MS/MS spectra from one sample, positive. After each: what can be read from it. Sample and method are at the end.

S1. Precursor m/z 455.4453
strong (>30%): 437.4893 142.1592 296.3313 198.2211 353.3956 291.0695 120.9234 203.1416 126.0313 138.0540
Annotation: Best ion formula, uncertain: C29H59O3+. A better scan would help confirm this. RT 59.8 min.

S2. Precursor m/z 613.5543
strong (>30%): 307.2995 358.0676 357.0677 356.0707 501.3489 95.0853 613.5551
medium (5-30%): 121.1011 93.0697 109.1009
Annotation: Fragments with one fitting formula: 121.1011 C9H13+, 109.1009 C8H13+, 95.0853 C7H11+, 93.0697 C7H9+. Formula: undetermined. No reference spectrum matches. RT 59.8 min.

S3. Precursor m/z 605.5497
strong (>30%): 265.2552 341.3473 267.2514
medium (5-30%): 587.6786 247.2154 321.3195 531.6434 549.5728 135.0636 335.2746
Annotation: Best ion formula, uncertain: C39H73O4+. RT 59.9 min.

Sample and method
Sample origin: Homo sapiens
MS platform: LTQ Orbitrap Velos
Study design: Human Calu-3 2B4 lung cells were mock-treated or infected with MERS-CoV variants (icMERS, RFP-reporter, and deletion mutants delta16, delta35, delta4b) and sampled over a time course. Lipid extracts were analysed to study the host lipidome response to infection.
Method: lipidomics, positive mode
Time: 24 hours
Treatment: icMERS-CoV infection
Material: Calu-3 2B4 cells
Dataset: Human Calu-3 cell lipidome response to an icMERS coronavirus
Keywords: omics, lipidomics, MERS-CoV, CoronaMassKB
